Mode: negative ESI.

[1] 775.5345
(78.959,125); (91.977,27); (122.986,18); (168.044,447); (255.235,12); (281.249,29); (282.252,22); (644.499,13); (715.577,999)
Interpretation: Tentative composition C42H78O10P-. The selected precursor is its M+2 isotope peak. The spectrum may be mixed. Retention 10.3 min. CE 27.5.

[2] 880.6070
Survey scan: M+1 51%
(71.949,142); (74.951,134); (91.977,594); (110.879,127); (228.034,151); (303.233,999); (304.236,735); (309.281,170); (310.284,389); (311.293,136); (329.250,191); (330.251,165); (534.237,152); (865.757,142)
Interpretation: Likely formula C48H86NO8P ([M+HCOO]-, ion C49H87NO10P-). Likely class: Glycerophospholipids. Retention 10.9 min. CE 27.5.
Peak assignments: 303.233 C20H31O2- | 309.281 C20H37O2- | 329.250 C22H33O2-

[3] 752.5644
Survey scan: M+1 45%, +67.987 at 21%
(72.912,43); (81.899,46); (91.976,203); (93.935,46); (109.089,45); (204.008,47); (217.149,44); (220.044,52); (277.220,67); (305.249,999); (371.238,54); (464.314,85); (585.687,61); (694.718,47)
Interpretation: Likely formula C43H80NO7P ([M-H]-, ion C43H79NO7P-). Likely class: Glycerophospholipids. A better scan would help confirm this. Retention 14.1 min. CE 27.5.
Peak assignments: 277.220 C18H29O2- | 305.249 C20H33O2- | 464.314 C23H47NO6P-

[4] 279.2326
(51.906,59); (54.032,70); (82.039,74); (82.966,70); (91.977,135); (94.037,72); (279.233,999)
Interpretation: Tentative composition C18H31O2-. May be an in-source fragment. Retention 11.2 min. CE 27.5.

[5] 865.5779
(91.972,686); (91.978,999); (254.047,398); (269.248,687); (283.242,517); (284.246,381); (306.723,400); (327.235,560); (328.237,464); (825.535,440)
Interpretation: Composition C48H83NO10P-; not identified further. The selected precursor is its M+1 isotope peak. Retention 9.0 min. CE 27.5.

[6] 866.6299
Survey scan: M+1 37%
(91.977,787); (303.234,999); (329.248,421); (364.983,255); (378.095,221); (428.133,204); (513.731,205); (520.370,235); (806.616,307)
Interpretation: Tentatively the lipid PC O-40:5 (C48H88NO7P, [M+HCOO]-). Retention 12.5 min. CE 27.5.
Peak assignments: 303.234 C20H31O2- | 329.248 C22H33O2-

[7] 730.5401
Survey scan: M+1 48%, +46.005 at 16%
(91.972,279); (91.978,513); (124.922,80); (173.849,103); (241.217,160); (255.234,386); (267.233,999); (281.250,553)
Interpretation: Likely formula C40H78NO8P ([M-H]-, ion C40H77NO8P-). Retention 9.7 min. CE 27.5.
Peak assignments: 241.217 C15H29O2- | 255.234 C16H31O2- | 267.233 C17H31O2- | 281.250 C18H33O2-

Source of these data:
MS platform: Thermo Q Exactive Orbitrap
This injection: run type: pooled QC; chromatography: Reversed phase; Thermo Acclaim C30 (150 x 2.1mm,3um); material: Blood (plasma)
Study: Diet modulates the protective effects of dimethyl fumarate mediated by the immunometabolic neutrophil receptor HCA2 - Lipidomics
